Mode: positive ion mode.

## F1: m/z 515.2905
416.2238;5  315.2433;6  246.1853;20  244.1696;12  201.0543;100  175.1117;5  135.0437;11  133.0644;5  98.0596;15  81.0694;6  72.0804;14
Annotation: Small ions: 98.0596 C5H8NO+, 81.0694 C6H9+, 72.0804 C4H10N+. Candidate ion formulas, none certain: C32H39N2O4+ (100% of fragment height). tR 649 s.

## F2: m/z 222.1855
222.1853;24 [C14H24NO+ (precursor)]  124.0754;14 [C7H10NO+ (C7H14 lost)]  105.0694;12 [C8H9+]  98.0596;98 [C5H8NO+]  95.0487;54 [C6H7O+]  93.0695;11 [C7H9+]  91.0538;10 [C7H7+]  83.0487;23 [C5H7O+]  81.0695;53 [C6H9+]  81.0331;100 [C5H5O+]  79.0539;19 [C6H7+]  72.0804;60 [C4H10N+]  70.0648;26 [C4H8N+]  69.0695;48 [C5H9+]  67.0539;43 [C5H7+]  55.0540;67 [C4H7+]  55.0176;20 [C3H3O+]  53.0383;77 [C4H5+]
Annotation: Likely the lipid FA 10:2 amide of pyrrolidine (C14H23NO, [M+H]+). Estimated probability 0.85. tR 652 s.

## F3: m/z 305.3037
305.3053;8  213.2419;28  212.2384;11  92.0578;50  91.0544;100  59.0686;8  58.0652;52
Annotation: Likely Benzododecinium, CCCCCCCCCCCC[N+](C)(C)Cc1ccccc1 or a close isomer (C21H38N, [M]+). What was isolated is the M+1 isotope of that ion. Estimated probability 0.88. tR 652 s.

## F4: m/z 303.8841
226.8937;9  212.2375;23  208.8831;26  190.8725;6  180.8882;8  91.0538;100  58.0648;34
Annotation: Likely inorganic or metal-containing ion. A better scan would help confirm this. Estimated probability 0.78. tR 653 s.

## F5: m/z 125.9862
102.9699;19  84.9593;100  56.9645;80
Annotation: Likely calcium adduct ion: CaC3H4NO2+. Estimated probability 0.65. tR 655 s.

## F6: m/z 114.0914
114.0909;100 [C6H12NO+ (precursor)]  104.9535;7  96.0803;29 [C6H10N+ (H2O lost)]  91.0001;16  90.9473;49  86.0596;9 [C4H8NO+ (C2H4 lost)]  79.0538;76 [C6H7+ (H2O + NH3 lost)]  72.9367;96  72.0804;8 [C4H10N+ (C2H2O lost)]  69.0695;60 [C5H9+ (CH3NO lost)]  69.0331;8 [C4H5O+ (C2H7N lost)]  68.0491;14 [C4H6N+ (C2H6O lost)]  67.0539;11 [C5H7+ (CH5NO lost)]  63.9271;11  58.0648;18 [C3H8N+ (C3H4O lost)]  56.0492;8 [C3H6N+ (C3H6O lost)]  55.0540;39 [C4H7+ (C2H5NO lost)]  55.0176;15 [C3H3O+ (C3H9N lost)]
Annotation: C6H12NO+; most likely C6H11NO as [M+H]+. No structure assigned. Estimated probability 0.79. tR 655 s.
Possible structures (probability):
- Caprolactam, OC1=NCCCCC1 as [M+H]+ (0.12)
- Aminocaproic acid, NCCCCCC(=O)O as [M+H-H2O]+ (0.04)
- Leucine, CC(C)CC(N)C(=O)O as [M+H-H2O]+ (0.04)
- 3-iminohexan-2-one, CCCC(=N)C(C)=O as [M+H]+ (0.03)
- something else (0.77)

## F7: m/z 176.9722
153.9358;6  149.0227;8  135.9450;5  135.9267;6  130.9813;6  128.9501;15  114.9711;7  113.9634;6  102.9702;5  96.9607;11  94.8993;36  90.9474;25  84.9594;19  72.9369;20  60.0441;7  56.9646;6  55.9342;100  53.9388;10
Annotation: Likely inorganic or metal-containing ion. Estimated probability 0.80. tR 655 s.

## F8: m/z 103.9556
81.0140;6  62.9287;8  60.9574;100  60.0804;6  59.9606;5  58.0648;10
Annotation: Likely inorganic or metal-containing ion. Estimated probability 0.80. tR 656 s.

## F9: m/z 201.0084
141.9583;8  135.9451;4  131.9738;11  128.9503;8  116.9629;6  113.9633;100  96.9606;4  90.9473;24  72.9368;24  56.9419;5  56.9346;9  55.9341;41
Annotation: Likely inorganic or metal-containing ion. Estimated probability 0.80. tR 656 s.

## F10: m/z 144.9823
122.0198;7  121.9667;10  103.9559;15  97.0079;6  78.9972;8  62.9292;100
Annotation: Likely inorganic or metal-containing ion. Estimated probability 0.80. tR 659 s.

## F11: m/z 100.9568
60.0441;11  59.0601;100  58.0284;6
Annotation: Unassigned. tR 661 s.

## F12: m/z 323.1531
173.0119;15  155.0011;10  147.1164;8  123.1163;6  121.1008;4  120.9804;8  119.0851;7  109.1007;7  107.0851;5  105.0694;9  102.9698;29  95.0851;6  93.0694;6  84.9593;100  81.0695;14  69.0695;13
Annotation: Small ions: 147.1164 C11H15+, 123.1163 C9H15+, 119.0851 C9H11+, 109.1007 C8H13+, 105.0694 C8H9+, 95.0851 C7H11+, 93.0694 C7H9+, 81.0695 C6H9+, 69.0695 C5H9+. tR 663 s.

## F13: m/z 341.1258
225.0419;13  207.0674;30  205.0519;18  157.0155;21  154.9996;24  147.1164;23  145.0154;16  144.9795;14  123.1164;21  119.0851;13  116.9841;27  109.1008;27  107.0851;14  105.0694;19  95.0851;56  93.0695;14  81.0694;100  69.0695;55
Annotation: Small ions: 147.1164 C11H15+, 123.1164 C9H15+, 119.0851 C9H11+, 109.1008 C8H13+, 107.0851 C8H11+, 105.0694 C8H9+, 95.0851 C7H11+, 93.0695 C7H9+, 81.0694 C6H9+, 69.0695 C5H9+. tR 664 s.

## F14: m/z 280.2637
133.1009;20 [C10H13+]  123.1163;13 [C9H15+]  121.1008;13 [C9H13+]  119.0852;16 [C9H11+]  109.1007;48 [C8H13+]  107.0851;18 [C8H11+]  105.0696;14 [C8H9+]  97.1008;26 [C7H13+]  95.0851;95 [C7H11+]  93.0694;27 [C7H9+]  91.0538;21 [C7H7+]  84.0804;13 [C5H10N+]  83.0851;36 [C6H11+]  81.0695;100 [C6H9+]  79.0538;20 [C6H7+]  69.0695;68 [C5H9+]  67.0538;74 [C5H7+]  57.0696;29 [C4H9+]
Annotation: Ion formula C18H34NO+; adduct and structure open. Estimated probability 1.00. tR 664 s.

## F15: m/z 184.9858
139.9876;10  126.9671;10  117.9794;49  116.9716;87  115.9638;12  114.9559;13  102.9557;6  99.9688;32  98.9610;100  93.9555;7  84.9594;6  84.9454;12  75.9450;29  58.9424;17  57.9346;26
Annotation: Likely inorganic or metal-containing ion. Estimated probability 0.80. tR 667 s.

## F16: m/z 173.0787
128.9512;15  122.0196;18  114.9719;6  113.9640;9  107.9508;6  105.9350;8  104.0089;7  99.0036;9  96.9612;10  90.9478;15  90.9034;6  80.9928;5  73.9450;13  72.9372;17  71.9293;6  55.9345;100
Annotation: Likely inorganic or metal-containing ion. Estimated probability 0.80. tR 669 s.

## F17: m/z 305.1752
195.0654;4 [C10H11O4+]  181.0496;100 [C9H9O4+]  137.1322;15 [C10H17+]  137.0594;11 [C8H9O2+]  123.1163;8 [C9H15+]  95.0851;22 [C7H11+]  91.0538;6 [C7H7+]  81.0695;21 [C6H9+]  69.0695;7 [C5H9+]
Annotation: C18H25O4+; most likely C18H24O4 as [M+H]+. No structure assigned. Estimated probability 0.71. tR 670 s.
Possible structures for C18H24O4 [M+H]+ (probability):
- 3-Polyprenyl-4-hydroxy-5-methoxybenzoate, COc1cc(C(=O)O)cc(CC=C(C)CCC=C(C)C)c1O (0.28)
- something else (0.72)

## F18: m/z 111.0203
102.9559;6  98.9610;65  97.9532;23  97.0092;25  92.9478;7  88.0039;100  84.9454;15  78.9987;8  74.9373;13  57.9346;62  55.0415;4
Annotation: Likely inorganic or metal-containing ion. Estimated probability 0.80. tR 670 s.

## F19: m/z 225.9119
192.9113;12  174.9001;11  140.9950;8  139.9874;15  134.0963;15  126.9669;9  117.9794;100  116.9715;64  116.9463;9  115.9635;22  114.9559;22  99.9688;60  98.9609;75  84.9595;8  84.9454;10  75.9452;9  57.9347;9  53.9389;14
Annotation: Likely inorganic or metal-containing ion. Estimated probability 0.80. tR 670 s.

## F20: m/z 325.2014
237.1117;11 [C13H17O4+ (C5H12O lost)]  209.1173;100 [C12H17O3+]  191.1065;8 [C12H15O2+]  181.1219;4 [C11H17O2+]  181.0490;5 [C9H9O4+]  154.1221;10  153.0544;18 [C8H9O3+]  125.0598;5 [C7H9O2+]  111.0437;10 [C6H7O2+]
Annotation: C18H29O5+; most likely C18H28O5 as [M+H]+. No structure assigned. Estimated probability 0.80. tR 671 s.

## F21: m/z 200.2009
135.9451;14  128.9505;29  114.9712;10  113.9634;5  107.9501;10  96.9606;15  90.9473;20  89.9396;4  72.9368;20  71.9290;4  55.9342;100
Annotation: Ion formula C12H26NO+; adduct and structure open. Some main peaks are unassigned, so the spectrum may be mixed. tR 673 s.

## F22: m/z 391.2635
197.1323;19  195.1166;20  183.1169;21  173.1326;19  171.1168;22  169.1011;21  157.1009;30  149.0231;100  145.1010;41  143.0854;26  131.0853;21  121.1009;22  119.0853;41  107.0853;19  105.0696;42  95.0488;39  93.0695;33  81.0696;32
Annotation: Small ions: 173.1326 C13H17+, 171.1168 C13H15+, 169.1011 C13H13+, 157.1009 C12H13+, 145.1010 C11H13+, 143.0854 C11H11+, 131.0853 C10H11+, 121.1009 C9H13+, 119.0853 C9H11+, 107.0853 C8H11+, 105.0696 C8H9+, 95.0488 C6H7O+, 93.0695 C7H9+, 81.0696 C6H9+. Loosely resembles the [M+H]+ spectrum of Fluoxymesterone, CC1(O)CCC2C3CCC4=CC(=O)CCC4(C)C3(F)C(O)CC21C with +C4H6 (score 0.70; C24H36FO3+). tR 675 s.

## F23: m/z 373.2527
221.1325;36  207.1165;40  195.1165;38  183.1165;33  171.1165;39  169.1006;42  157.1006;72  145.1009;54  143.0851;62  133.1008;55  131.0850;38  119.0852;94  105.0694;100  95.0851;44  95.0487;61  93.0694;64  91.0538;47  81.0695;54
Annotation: Candidate ion formulas, none certain: C27H33O+ (96% of fragment height). Assuming C27H33O+: assigned ions: 221.1325 C17H17+, 207.1165 C16H15+, 195.1165 C15H15+, 183.1165 C14H15+, 171.1165 C13H15+, 169.1006 C13H13+, 157.1006 C12H13+, 145.1009 C11H13+, 143.0851 C11H11+, 133.1008 C10H13+, 131.0850 C10H11+, 119.0852 C9H11+, 105.0694 C8H9+, 95.0851 C7H11+, 95.0487 C6H7O+, 93.0694 C7H9+, 91.0538 C7H7+, 81.0695 C6H9+. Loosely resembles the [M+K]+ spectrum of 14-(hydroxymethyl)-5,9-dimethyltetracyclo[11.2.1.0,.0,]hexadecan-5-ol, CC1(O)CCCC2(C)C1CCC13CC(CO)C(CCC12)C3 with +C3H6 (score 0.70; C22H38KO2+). tR 675 s.

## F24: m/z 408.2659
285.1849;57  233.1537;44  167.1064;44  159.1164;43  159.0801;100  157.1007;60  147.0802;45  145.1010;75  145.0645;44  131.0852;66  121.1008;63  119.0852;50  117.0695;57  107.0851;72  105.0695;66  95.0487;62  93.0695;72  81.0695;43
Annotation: Small ions: 167.1064 C10H15O2+, 159.1164 C12H15+, 157.1007 C12H13+, 145.1010 C11H13+, 131.0852 C10H11+, 121.1008 C9H13+, 119.0852 C9H11+, 117.0695 C9H9+, 107.0851 C8H11+, 105.0695 C8H9+, 95.0487 C6H7O+, 93.0695 C7H9+, 81.0695 C6H9+. Candidate ion formulas, none certain: C25H34N3O2+ (100% of fragment height). tR 675 s.

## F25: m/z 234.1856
151.0987;14 [C9H13NO+•]  112.0752;27 [C6H10NO+]  107.0486;100 [C7H7O+]  86.0959;12 [C5H12N+]  84.9592;13  84.0803;10 [C5H10N+]  79.0539;14 [C6H7+]  69.0695;32 [C5H9+]  55.0540;33 [C4H7+]
Annotation: A weak lead: FA 10:3 amide of piperidine, C15H23NO, [M+H]+. Estimated probability 0.69. tR 675 s.

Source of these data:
Source: Piper arboreum
Study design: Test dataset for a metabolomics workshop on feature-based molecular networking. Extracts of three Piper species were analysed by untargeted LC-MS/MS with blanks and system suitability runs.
Run details: method: Orbitrap ID-X, LC-MS/MS
Study: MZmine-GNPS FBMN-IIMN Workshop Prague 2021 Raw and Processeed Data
Tags: Workshop, Test-Data, Non-targeted LC-MS/MS, Pepper
